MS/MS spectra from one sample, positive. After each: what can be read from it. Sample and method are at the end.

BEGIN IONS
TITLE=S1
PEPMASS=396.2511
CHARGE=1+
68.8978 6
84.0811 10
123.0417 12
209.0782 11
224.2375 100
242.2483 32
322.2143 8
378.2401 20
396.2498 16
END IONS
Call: Likely formula C18H38NO6P ([M+H]+, ion C18H39NO6P+). Retention 5.5 min.
Peaks:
84.0811: C5H10N+
224.2375: C15H30N+
242.2483: C15H32NO+
322.2143: C15H33NO4P+
378.2401: C18H37NO5P+
396.2498: C18H39NO6P+ precursor

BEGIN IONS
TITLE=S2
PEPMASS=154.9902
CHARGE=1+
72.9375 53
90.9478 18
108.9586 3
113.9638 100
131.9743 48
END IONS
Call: Likely inorganic or metal-containing ion. Retention 5.5 min.

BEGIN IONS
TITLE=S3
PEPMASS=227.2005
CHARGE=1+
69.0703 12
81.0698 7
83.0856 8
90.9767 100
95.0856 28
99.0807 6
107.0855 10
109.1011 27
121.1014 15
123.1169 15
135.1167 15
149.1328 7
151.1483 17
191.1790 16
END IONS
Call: Likely formula C14H26O2 ([M+H]+, ion C14H27O2+). Retention 5.5 min.
Peaks:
69.0703: C5H9+
81.0698: C6H9+
83.0856: C6H11+
95.0856: C7H11+
99.0807: C6H11O+
107.0855: C8H11+
109.1011: C8H13+
121.1014: C9H13+
123.1169: C9H15+
149.1328: C11H17+
151.1483: C11H19+
191.1790: C14H23+

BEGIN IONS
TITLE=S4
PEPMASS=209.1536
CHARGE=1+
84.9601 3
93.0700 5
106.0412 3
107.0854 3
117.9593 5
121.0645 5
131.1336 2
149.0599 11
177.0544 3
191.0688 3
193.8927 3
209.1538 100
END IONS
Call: Ion formula probably C13H21O2+. Retention 5.6 min.

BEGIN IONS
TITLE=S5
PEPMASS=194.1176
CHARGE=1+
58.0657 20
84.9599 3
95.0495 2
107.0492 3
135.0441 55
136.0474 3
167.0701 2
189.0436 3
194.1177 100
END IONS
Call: Tentatively (4-carboxyphenyl)methyl-trimethylazanium, C[N+](C)(C)Cc1ccc(C(=O)O)cc1 (C11H16NO2, [M]+). Retention 5.7 min.
Candidates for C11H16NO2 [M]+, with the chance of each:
(4-carboxyphenyl)methyl-trimethylazanium, C[N+](C)(C)Cc1ccc(C(=O)O)cc1 56%
(3-carboxyphenyl)methyl-trimethylazanium, C[N+](C)(C)Cc1cccc(C(=O)O)c1 6%
other 38%
Peaks:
58.0657: C3H8N+
107.0492: C7H7O+
135.0441: C8H7O2+
194.1177: C11H16NO2+ precursor

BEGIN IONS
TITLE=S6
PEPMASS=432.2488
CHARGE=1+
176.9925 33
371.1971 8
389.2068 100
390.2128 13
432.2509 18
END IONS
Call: Probably LPE O-14:1, C19H40NO6P, as [M+Na]+. Retention 5.7 min.
Peaks:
176.9925: C3H7NaO5P+
371.1971: C17H33NaO5P+
389.2068: C17H35NaO6P+
432.2509: C19H40NNaO6P+ precursor

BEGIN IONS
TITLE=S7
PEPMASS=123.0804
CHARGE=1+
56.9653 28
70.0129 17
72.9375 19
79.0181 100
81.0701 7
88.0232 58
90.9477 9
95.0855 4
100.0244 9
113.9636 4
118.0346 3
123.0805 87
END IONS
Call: Likely formula C8H10O ([M+H]+, ion C8H11O+). Retention 5.7 min.

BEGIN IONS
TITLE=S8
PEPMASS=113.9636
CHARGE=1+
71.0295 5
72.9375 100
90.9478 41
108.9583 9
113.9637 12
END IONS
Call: Likely iron adduct ion: FeC2H4NO+. Retention 5.7 min.

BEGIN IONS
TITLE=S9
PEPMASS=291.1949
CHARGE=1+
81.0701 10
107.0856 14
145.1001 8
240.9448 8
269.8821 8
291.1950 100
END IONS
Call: The ion is C18H27O3+. A better scan would help confirm this. Retention 5.7 min.
Peaks:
81.0701: C6H9+
107.0856: C8H11+
291.1950: C18H27O3+ precursor

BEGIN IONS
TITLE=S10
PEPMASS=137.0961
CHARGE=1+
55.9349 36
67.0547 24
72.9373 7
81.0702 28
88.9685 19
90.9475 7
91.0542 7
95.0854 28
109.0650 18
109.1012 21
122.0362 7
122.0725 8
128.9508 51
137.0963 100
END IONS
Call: The ion is C9H13O+. Retention 5.8 min.

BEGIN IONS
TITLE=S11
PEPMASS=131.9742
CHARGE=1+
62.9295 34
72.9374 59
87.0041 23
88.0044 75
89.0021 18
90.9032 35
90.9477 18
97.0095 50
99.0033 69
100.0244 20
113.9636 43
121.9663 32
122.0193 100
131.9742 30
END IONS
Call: Likely inorganic or metal-containing ion. Retention 5.8 min.

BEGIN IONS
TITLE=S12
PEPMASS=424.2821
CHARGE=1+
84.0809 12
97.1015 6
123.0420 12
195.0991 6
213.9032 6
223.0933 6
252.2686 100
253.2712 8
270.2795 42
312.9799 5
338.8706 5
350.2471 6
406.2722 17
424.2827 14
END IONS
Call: Likely formula C20H42NO6P ([M+H]+, ion C20H43NO6P+). Likely class: Glycerophospholipids. Retention 6.0 min.
Peaks:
84.0809: C5H10N+
97.1015: C7H13+
252.2686: C17H34N+
270.2795: C17H36NO+
406.2722: C20H41NO5P+
424.2827: C20H43NO6P+ precursor

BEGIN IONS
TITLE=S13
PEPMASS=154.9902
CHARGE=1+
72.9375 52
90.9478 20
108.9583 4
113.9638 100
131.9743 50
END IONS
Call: Likely inorganic or metal-containing ion. Retention 6.1 min.

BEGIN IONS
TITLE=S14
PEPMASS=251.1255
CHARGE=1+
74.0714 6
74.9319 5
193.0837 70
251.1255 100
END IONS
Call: Ion formula probably C12H20NaO4+. Retention 6.1 min.
Peaks:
193.0837: C9H14NaO3+
251.1255: C12H20NaO4+ precursor

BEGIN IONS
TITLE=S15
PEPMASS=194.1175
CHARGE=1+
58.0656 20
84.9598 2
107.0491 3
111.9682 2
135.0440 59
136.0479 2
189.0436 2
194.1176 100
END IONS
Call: Tentatively (4-carboxyphenyl)methyl-trimethylazanium, C[N+](C)(C)Cc1ccc(C(=O)O)cc1 (C11H16NO2, [M]+). Retention 6.2 min.
Candidates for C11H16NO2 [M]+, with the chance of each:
(4-carboxyphenyl)methyl-trimethylazanium, C[N+](C)(C)Cc1ccc(C(=O)O)cc1 57%
(3-carboxyphenyl)methyl-trimethylazanium, C[N+](C)(C)Cc1cccc(C(=O)O)c1 6%
other 37%
Peaks:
58.0656: C3H8N+
107.0491: C7H7O+
135.0440: C8H7O2+
194.1176: C11H16NO2+ precursor

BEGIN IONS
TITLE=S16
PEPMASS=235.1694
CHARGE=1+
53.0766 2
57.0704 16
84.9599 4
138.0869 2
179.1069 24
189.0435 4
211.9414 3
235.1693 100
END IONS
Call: Tentatively 3,5-Ditert-butyl-4-hydroxybenzaldehyde, CC(C)(C)c1cc(C=O)cc(C(C)(C)C)c1O (C15H22O2, [M+H]+). Retention 6.2 min.
Candidates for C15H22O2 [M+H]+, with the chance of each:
3,5-Ditert-butyl-4-hydroxybenzaldehyde, CC(C)(C)c1cc(C=O)cc(C(C)(C)C)c1O 52%
3,5-Di-tert-butylsalicylaldehyde, CC(C)(C)c1cc(C=O)c(O)c(C(C)(C)C)c1 6%
other 42%
Peaks:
57.0704: C4H9+
179.1069: C11H15O2+
235.1693: C15H23O2+ precursor

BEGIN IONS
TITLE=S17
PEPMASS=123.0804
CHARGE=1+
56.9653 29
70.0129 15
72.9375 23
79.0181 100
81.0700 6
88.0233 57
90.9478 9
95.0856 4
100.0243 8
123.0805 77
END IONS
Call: Likely formula C8H10O ([M+H]+, ion C8H11O+). Retention 6.2 min.

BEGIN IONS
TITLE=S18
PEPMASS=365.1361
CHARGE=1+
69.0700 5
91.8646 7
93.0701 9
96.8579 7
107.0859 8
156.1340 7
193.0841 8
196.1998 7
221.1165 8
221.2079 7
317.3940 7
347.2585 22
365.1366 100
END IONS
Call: Ion formula probably C20H22NaO5+. A better scan would help confirm this. Retention 6.5 min.

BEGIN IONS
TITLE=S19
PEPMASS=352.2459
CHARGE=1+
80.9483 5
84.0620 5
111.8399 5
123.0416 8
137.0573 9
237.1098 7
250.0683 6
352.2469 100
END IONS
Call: Ion formula probably C18H35NNaO4+. Retention 6.5 min.
Candidates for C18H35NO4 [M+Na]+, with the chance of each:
3-[2-carboxyethyl(dodecyl)amino]propanoic acid, CCCCCCCCCCCCN(CCC(=O)O)CCC(=O)O 16%
CCCOCCCCCCCCCC(=O)NC(C(=O)O)C(C)C (in silico) 7%
2-(dodecoxycarbonylamino)-3-methylbutanoic acid, CCCCCCCCCCCCOC(=O)NC(C(=O)O)C(C)C 5%
other 72%
Peaks:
123.0416: C5H8NaO2+
137.0573: C6H10NaO2+
237.1098: C11H18NaO4+
352.2469: C18H35NNaO4+ precursor

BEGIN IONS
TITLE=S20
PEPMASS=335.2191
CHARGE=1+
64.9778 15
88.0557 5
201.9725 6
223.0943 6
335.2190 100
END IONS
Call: Ion formula probably C18H32NaO4+. A better scan would help confirm this. Retention 6.5 min.

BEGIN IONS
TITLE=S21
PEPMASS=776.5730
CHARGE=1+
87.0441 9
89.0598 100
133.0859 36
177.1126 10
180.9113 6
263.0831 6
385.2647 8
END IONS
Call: Ion formula probably C38H82NO14+. Likely class: Organooxygen compounds. Retention 6.6 min.
Candidates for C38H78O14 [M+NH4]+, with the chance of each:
CCCCCCCCCCCCOCCOCCOCCOCCOCCOCCOCCOCCOCCOCCOCCOCCOCCO 42%
other 58%
Peaks:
87.0441: C4H7O2+
89.0598: C4H9O2+
133.0859: C6H13O3+
177.1126: C8H17O4+

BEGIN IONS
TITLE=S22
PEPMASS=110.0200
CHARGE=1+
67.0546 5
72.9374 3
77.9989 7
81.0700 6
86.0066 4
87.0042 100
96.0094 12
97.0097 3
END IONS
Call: No confident match or formula. Retention 6.6 min.

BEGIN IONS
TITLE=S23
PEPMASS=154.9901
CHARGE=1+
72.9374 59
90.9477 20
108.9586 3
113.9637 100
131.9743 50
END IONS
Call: Likely inorganic or metal-containing ion. Retention 6.6 min.

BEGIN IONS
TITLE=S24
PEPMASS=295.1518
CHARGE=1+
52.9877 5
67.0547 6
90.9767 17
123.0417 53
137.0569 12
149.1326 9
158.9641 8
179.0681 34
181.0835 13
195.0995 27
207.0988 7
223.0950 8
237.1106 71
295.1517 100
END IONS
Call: Likely formula C14H24O5 ([M+Na]+, ion C14H24NaO5+). Retention 6.6 min.
Candidates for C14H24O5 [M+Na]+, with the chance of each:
CC(CC1COC(C)(C)O1)C1OC(C)(C)OC1C=O 10%
CC=CC1OC(C)(C)OC1C(O)C1COC(C)(C)O1 5%
other 85%
Peaks:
67.0547: C5H7+
123.0417: C5H8NaO2+
137.0569: C6H10NaO2+
149.1326: C11H17+
179.0681: C8H12NaO3+
181.0835: C8H14NaO3+
195.0995: C9H16NaO3+
207.0988: C10H16NaO3+
223.0950: C10H16NaO4+
237.1106: C11H18NaO4+
295.1517: C14H24NaO5+ precursor

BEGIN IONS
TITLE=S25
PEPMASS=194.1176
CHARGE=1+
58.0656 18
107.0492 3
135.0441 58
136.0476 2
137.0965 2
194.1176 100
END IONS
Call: Tentatively (4-carboxyphenyl)methyl-trimethylazanium, C[N+](C)(C)Cc1ccc(C(=O)O)cc1 (C11H16NO2, [M]+). Retention 6.7 min.
Candidates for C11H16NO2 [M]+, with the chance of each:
(4-carboxyphenyl)methyl-trimethylazanium, C[N+](C)(C)Cc1ccc(C(=O)O)cc1 58%
(3-carboxyphenyl)methyl-trimethylazanium, C[N+](C)(C)Cc1cccc(C(=O)O)c1 6%
other 36%
Peaks:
58.0656: C3H8N+
107.0492: C7H7O+
135.0441: C8H7O2+
194.1176: C11H16NO2+ precursor

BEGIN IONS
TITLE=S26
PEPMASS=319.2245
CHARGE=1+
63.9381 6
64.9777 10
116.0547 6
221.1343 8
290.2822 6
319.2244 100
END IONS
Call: The ion is C18H32NaO3+. Another ion of the same compound would help confirm this. Retention 6.7 min.

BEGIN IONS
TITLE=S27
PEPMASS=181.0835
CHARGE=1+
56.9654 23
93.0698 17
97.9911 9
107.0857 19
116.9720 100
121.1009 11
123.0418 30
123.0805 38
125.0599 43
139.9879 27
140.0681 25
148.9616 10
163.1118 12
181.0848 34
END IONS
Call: Ion formula probably C8H14NaO3+. This spectrum alone may not be enough to confirm it. Retention 6.7 min.

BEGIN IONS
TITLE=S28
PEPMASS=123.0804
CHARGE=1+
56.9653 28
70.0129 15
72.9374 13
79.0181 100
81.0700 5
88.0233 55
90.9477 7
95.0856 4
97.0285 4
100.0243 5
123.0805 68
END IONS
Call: Likely formula C8H10O ([M+H]+, ion C8H11O+). Retention 6.8 min.

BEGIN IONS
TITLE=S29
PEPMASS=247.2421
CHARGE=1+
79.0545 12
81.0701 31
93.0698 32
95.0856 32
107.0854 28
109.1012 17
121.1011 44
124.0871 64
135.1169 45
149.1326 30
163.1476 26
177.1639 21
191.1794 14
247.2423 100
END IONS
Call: The ion is C18H31+. Retention 6.8 min.
Peaks:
79.0545: C6H7+
81.0701: C6H9+
93.0698: C7H9+
95.0856: C7H11+
107.0854: C8H11+
109.1012: C8H13+
121.1011: C9H13+
135.1169: C10H15+
149.1326: C11H17+
163.1476: C12H19+
177.1639: C13H21+
191.1794: C14H23+
247.2423: C18H31+ precursor

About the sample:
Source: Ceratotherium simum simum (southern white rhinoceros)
MS platform: Q Exactive
Preparation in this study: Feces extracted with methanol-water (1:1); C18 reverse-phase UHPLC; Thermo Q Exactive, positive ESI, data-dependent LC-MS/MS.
Health: healthy
Material: feces
Method: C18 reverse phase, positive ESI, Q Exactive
Latitude and longitude as deposited: 32.88 N, 117.23 W
Extract: methanol-water (1:1)
Setting: zoo
Sex: female
Title: SD Zoo - Rhino fecal samples 2019
Tags: Rhino, fecal
